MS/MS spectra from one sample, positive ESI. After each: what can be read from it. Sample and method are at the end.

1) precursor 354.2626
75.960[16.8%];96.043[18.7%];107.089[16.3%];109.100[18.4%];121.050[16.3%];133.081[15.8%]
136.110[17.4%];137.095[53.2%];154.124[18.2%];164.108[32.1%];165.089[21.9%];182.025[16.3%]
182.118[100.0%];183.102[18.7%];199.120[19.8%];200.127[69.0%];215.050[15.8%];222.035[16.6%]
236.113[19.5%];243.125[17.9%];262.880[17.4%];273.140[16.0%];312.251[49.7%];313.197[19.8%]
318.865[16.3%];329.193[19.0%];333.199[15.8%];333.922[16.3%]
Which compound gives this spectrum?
Tentative composition C20H36NO4+. tR 6.8 min.
Peak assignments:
- 96.043 C5H6NO+
- 109.100 C8H13+
- 121.050 C4H9O4+
- 136.110 C9H14N+
- 137.095 C9H13O+
- 154.124 C9H16NO+
- 164.108 C10H14NO+
- 182.118 C10H16NO2+
- 183.102 C10H15O3+
- 200.127 C10H18NO3+
- 312.251 C18H34NO3+

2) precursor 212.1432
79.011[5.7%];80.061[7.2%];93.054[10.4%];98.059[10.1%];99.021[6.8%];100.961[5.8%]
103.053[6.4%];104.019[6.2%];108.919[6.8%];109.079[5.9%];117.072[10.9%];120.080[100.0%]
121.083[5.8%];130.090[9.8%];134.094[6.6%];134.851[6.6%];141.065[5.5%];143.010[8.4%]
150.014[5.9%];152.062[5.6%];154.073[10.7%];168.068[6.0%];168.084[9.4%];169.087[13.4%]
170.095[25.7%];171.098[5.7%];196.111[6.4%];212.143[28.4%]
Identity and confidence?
Likely formula C15H17N ([M+H]+, ion C15H18N+). tR 7.2 min.
Peak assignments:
- 103.053 C8H7+
- 120.080 C8H10N+
- 196.111 C14H14N+
- 212.143 C15H18N+ precursor

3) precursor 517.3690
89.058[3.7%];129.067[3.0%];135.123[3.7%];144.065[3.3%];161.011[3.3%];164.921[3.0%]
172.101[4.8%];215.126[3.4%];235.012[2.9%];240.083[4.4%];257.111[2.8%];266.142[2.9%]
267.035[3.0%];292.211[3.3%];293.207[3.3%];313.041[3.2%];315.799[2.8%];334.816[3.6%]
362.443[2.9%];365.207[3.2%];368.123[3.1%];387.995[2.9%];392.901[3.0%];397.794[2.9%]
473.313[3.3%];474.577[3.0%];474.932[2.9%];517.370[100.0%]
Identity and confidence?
Tentative composition C26H54NaO8+. This ion alone may not settle the call. tR 7.3 min.

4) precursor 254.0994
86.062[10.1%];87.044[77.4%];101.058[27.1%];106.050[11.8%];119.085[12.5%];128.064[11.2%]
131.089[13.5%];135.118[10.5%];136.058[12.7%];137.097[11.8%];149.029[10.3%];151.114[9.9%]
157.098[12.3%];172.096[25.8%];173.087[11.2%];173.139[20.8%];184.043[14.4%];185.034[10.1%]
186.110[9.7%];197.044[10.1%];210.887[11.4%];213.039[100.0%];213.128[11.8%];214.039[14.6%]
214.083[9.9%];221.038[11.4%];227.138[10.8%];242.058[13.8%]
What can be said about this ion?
Small ions: 135.118 C10H15+, 87.044 C4H7O2+, 86.062 C4H8NO+. tR 7.5 min.

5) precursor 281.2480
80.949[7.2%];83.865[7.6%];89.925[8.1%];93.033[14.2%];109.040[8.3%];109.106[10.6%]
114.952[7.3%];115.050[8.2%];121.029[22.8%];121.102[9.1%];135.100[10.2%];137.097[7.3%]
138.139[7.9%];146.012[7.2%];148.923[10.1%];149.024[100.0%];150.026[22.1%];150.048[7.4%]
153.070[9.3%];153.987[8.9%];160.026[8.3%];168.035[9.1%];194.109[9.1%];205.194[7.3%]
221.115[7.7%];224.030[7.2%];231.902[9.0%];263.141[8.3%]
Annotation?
Tentative composition C18H33O2+. This scan alone may not settle the call. Some main peaks are unassigned, so the spectrum may be mixed. tR 7.5 min.

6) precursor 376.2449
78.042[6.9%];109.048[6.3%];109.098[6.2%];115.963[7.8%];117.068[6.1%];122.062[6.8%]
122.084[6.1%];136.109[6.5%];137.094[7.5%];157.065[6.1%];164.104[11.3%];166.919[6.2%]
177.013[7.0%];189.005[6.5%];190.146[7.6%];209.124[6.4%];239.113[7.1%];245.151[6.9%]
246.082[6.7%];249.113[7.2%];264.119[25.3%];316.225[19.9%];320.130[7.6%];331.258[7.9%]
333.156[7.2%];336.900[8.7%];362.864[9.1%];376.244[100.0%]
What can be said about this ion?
Tentative composition C22H34NO4+. This scan alone may not settle the call. tR 7.7 min.

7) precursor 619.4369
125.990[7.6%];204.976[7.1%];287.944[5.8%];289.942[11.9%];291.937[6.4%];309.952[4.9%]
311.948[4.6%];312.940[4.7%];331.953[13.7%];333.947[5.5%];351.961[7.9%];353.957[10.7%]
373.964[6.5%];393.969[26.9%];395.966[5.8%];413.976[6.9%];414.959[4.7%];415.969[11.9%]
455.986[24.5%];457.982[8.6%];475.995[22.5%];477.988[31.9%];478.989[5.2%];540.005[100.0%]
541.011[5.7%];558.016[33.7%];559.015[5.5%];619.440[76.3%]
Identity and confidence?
Tentative composition C31H64NaO10+. This ion alone may not settle the call. Some main peaks are unassigned, so the spectrum may be mixed. tR 7.7 min.

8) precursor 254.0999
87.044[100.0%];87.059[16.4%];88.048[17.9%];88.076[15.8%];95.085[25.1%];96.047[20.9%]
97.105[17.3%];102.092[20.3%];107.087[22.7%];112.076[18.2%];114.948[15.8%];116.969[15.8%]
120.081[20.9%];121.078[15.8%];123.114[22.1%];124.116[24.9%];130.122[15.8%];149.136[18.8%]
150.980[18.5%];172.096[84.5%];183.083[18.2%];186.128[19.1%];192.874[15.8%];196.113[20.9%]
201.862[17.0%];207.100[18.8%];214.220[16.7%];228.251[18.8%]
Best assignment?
Tentative composition C10H17NNaO5+. tR 8.1 min.

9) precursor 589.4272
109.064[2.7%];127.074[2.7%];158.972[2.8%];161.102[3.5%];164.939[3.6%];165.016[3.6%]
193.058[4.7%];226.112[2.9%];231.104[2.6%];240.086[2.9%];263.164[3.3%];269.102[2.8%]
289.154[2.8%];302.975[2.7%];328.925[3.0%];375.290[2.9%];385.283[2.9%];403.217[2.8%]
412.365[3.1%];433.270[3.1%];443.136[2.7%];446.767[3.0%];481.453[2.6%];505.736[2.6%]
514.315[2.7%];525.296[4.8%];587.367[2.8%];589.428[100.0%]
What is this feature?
Tentative composition C30H62NaO9+. This ion alone may not settle the call. tR 8.1 min.

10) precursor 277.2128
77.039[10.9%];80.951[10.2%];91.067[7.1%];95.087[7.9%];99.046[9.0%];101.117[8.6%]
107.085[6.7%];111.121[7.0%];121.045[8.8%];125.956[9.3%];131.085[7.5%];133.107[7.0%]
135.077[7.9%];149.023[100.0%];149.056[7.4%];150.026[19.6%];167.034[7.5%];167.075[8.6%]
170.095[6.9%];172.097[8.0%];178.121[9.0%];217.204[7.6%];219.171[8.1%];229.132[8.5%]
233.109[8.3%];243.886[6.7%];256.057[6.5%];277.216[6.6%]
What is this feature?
Composition C16H30NaO2+; not identified further. This ion alone may not settle the call. Some main peaks are unassigned, so the spectrum may be mixed. tR 8.1 min.

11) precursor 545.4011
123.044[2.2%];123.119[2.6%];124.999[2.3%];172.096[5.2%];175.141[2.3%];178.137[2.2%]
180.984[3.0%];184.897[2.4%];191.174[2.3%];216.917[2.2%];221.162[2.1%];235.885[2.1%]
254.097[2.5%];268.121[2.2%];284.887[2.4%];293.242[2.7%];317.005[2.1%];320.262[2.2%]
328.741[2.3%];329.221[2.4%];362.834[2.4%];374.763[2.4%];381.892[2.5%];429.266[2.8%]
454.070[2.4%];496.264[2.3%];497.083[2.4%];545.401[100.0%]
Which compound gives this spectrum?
Tentative composition C28H58NaO8+. This ion alone may not settle the call. tR 8.1 min.

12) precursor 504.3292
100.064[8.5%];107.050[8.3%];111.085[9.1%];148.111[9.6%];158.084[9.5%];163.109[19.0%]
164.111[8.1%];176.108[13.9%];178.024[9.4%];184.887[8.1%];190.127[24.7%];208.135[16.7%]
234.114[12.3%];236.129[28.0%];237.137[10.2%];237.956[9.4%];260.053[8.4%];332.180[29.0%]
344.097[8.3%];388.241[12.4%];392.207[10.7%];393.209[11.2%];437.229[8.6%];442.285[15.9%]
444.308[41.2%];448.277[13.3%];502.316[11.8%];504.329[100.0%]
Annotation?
Likely formula C27H47NO6 ([M+Na]+, ion C27H47NNaO6+). This scan alone may not settle the call. tR 8.6 min.
Peak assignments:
- 107.050 C7H7O+
- 163.109 C9H16NaO+
- 176.108 C11H14NO+
- 208.135 C12H18NO2+
- 234.114 C13H16NO3+
- 236.129 C13H18NO3+
- 332.180 C17H27NNaO4+
- 392.207 C19H31NNaO6+
- 444.308 C25H43NNaO4+
- 504.329 C27H47NNaO6+ precursor

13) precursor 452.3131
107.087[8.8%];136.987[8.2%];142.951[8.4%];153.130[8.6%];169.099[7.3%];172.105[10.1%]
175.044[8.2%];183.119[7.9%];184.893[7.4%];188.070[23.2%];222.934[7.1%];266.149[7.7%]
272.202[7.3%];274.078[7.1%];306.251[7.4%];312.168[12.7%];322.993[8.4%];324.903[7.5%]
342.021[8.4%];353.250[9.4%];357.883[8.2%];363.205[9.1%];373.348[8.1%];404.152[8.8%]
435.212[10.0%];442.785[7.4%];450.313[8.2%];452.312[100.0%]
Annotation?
Composition C27H43NNaO3+; not identified further. This ion alone may not settle the call. tR 8.7 min.

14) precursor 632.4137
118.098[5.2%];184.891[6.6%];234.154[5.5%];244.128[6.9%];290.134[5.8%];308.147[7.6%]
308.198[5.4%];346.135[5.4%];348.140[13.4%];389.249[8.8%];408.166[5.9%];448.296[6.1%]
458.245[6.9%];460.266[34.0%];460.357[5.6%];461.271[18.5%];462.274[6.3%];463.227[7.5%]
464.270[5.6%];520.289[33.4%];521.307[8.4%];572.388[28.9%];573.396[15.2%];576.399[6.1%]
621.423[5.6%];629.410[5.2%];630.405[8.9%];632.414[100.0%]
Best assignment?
Tentative composition C34H59NNaO8+. This scan alone may not settle the call. tR 8.7 min.
Peak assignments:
- 290.134 C14H21NNaO4+
- 348.140 C16H23NNaO6+
- 408.166 C18H27NNaO8+
- 460.266 C24H39NNaO6+
- 460.357 C32H46NO+
- 463.227 C23H36NaO8+
- 464.270 C25H38NO7+
- 520.289 C26H43NNaO8+
- 572.388 C32H55NNaO6+
- 632.414 C34H59NNaO8+ precursor

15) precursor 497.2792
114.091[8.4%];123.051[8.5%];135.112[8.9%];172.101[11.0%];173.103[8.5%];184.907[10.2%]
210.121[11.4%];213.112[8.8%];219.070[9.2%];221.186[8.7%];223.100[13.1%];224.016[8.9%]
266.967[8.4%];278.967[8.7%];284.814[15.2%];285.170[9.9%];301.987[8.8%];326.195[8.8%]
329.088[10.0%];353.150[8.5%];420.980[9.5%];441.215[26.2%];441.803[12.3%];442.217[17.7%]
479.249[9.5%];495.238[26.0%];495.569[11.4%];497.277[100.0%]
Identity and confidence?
Tentative composition C28H43NaO4P+. This ion alone may not settle the call. tR 8.7 min.

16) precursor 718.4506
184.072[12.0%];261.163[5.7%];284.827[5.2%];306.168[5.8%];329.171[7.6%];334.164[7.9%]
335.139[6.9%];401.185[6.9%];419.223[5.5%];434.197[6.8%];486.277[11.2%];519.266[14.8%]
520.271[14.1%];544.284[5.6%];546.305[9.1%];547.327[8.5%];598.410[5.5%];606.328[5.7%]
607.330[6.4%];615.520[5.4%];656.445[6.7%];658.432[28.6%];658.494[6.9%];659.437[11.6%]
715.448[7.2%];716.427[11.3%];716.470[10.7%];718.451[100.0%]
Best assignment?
Mass differences fit C2H4O2 to 658.432. tR 8.8 min.

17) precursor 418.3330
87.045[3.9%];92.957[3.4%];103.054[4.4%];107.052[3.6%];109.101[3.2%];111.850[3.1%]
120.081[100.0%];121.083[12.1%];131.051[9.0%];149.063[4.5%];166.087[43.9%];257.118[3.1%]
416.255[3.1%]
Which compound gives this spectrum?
Tentatively Phe-C17:0, CCCCCCCCCCCCCCCCC(=O)NC(Cc1ccccc1)C(=O)O or a related isomer (C26H43NO3, [M+H]+). This structure is predicted, not taken from a compound database. Likely class: Carboxylic acids and derivatives. tR 8.9 min.
Peak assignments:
- 103.054 C8H7+
- 120.081 C8H10N+
- 131.051 C9H7O+
- 166.087 C9H12NO2+
Ranked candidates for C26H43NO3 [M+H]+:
- 0.77 Phe-C17:0, CCCCCCCCCCCCCCCCC(=O)NC(Cc1ccccc1)C(=O)O (in silico)
- 0.23 none of these

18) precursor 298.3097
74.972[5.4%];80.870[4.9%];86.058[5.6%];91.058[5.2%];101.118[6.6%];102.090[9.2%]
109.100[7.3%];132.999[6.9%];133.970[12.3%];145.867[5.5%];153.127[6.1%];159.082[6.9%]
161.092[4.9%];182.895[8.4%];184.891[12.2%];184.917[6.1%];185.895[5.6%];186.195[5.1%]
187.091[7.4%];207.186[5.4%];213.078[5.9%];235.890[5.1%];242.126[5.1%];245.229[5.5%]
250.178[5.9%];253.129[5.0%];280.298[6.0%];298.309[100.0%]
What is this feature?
Tentative composition C19H40NO+. tR 9.1 min.

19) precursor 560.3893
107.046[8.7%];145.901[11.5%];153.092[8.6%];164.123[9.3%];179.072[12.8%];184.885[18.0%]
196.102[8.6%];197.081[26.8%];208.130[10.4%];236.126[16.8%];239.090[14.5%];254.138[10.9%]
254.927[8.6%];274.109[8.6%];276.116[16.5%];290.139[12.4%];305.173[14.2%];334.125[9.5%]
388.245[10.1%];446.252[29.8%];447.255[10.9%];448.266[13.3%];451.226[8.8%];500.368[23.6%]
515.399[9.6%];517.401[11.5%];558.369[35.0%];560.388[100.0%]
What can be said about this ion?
Tentative composition C31H55NNaO6+. This scan alone may not settle the call. tR 9.4 min.
Peak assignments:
- 107.046 C5H8NaO+
- 153.092 C9H13O2+
- 179.072 C10H11O3+
- 197.081 C10H13O4+
- 208.130 C10H19NNaO2+
- 334.125 C15H21NNaO6+
- 388.245 C21H35NNaO4+
- 446.252 C23H37NNaO6+
- 448.266 C23H39NNaO6+
- 500.368 C29H51NNaO4+
- 560.388 C31H55NNaO6+ precursor

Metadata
Source given for the study: environmental samples
Instrument: maXis
Preparation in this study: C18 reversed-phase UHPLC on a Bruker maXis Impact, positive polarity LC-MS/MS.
Setting: cave
Material: bacterial isolate
Data set: Cave Bacteria Metabolic Profiling
Keywords: Cave Bacteria
